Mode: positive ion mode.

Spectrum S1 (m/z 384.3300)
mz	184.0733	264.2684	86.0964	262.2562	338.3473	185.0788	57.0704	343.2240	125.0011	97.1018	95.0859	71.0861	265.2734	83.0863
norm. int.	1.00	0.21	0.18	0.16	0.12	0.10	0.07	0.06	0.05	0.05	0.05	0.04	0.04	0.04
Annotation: Small ions: 97.1018 C7H13+, 86.0964 C5H12N+, 57.0704 C4H9+. It comes off at 391 s.

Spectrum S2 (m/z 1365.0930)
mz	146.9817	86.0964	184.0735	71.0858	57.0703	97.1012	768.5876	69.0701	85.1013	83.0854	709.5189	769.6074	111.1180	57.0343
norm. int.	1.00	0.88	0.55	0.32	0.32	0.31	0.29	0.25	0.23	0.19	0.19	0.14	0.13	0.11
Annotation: Small ions: 97.1012 C7H13+, 86.0964 C5H12N+, 71.0858 C5H11+, 69.0701 C5H9+, 57.0703 C4H9+. It comes off at 361 s.

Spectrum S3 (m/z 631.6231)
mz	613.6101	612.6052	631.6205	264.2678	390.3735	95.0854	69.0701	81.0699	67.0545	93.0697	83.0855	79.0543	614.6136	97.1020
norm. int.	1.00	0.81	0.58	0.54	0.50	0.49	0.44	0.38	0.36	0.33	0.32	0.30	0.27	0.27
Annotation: The ion is C42H80NO2+. Class: Sphingolipids. What was isolated is the M+1 isotope of that ion. It comes off at 382 s.

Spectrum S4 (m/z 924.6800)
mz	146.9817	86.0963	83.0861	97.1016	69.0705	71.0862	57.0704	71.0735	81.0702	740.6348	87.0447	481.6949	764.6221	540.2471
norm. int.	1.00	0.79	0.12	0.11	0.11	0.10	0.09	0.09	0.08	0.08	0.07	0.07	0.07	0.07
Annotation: Small ions: 97.1016 C7H13+, 86.0963 C5H12N+, 83.0861 C6H11+, 71.0862 C5H11+, 69.0705 C5H9+. Possible markers: 86.0963 (leucine or isoleucine immonium). It comes off at 371 s.

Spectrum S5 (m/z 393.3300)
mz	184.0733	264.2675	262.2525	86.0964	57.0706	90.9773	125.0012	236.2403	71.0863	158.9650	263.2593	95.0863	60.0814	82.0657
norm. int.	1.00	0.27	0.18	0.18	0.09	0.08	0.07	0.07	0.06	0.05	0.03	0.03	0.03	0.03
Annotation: Small ions: 86.0964 C5H12N+, 71.0863 C5H11+, 57.0706 C4H9+. It comes off at 380 s.

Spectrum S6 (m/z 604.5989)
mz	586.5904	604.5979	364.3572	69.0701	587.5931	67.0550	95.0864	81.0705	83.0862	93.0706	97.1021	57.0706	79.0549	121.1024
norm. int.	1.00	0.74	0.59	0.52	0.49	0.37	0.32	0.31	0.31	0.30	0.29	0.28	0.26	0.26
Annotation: Ranked ion formulas (unconfirmed): C40H78NO2+, score 0.78. Neutral losses: H2O to 586.5904. Small ions: 95.0864 C7H11+, 83.0862 C6H11+, 81.0705 C6H9+, 69.0701 C5H9+, 67.0550 C5H7+. It comes off at 375 s.

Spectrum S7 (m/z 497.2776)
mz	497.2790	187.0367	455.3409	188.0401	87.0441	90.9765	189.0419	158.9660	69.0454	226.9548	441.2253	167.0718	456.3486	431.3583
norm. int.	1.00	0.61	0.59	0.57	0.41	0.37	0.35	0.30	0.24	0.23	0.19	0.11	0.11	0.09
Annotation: The ion is C28H43NaO4P+. Another ion of the same compound would help confirm this. It comes off at 380 s.

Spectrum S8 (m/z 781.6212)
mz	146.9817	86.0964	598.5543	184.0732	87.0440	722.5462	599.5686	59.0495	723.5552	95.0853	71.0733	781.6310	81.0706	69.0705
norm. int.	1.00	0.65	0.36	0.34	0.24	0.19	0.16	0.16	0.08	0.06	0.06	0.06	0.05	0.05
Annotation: Likely formula C43H87N2O6P ([M+Na]+, ion C43H87N2NaO6P+). It comes off at 374 s.

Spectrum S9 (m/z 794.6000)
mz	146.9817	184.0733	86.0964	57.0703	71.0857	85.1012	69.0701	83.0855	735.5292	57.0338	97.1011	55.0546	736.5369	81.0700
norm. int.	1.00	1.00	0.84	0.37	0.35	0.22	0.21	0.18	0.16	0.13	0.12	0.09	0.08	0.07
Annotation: Ion formula probably C44H86NNaO7P+. Class: Glycerophospholipids. Another ion of the same compound would help confirm this. It comes off at 386 s.

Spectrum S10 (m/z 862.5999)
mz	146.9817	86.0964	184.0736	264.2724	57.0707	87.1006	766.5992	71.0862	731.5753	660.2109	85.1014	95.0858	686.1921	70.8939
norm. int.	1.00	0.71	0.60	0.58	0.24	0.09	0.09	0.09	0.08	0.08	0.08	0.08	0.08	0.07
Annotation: Small ions: 95.0858 C7H11+, 86.0964 C5H12N+, 85.1014 C6H13+, 71.0862 C5H11+, 57.0707 C4H9+. It comes off at 383 s.

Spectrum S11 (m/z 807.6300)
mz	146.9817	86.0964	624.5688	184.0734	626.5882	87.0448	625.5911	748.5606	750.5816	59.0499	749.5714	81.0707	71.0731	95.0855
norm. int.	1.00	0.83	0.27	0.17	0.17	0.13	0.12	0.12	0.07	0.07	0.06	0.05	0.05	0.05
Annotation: Tentatively the lipid SM 40:2;O2 (C45H89N2O6P, [M+Na]+). It comes off at 378 s.

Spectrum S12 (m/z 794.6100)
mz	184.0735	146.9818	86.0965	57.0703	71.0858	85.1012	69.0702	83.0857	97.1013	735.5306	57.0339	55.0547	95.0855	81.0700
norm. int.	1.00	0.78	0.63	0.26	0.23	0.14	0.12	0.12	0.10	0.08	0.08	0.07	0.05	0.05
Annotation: Likely formula C46H84NO7P ([M+H]+, ion C46H85NO7P+). Class: Glycerophospholipids. This scan alone may not settle the call. It comes off at 364 s.

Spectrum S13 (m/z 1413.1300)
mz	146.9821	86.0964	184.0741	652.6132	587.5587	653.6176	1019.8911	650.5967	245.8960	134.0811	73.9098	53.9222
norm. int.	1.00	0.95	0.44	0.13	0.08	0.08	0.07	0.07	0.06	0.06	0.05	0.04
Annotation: Small ions: 134.0811 C5H12NO3+, 86.0964 C5H12N+. It comes off at 368 s.

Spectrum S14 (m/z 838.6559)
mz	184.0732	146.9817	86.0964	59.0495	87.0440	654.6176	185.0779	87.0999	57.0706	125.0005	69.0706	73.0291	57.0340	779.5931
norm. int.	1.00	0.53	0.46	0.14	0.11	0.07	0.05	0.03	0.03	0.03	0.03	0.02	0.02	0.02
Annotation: Small ions: 87.0440 C4H7O2+, 86.0964 C5H12N+, 59.0495 C3H7O+. It comes off at 388 s.

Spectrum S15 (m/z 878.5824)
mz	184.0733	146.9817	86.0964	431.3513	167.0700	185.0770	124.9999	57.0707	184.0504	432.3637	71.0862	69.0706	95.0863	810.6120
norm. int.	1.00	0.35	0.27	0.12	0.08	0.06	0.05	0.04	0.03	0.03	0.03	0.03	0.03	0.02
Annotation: Ion formula probably C47H86NNaO10P+. Another ion of the same compound would help confirm this. It comes off at 379 s.

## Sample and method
Sample origin: Homo sapiens
MS platform: Q Exactive
Preparation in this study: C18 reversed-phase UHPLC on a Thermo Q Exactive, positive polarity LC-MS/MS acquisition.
Method: C18 RP-UHPLC, positive mode, Q Exactive
Material: blood plasma
Title: ONR HumanStudy
Keywords: Sleep
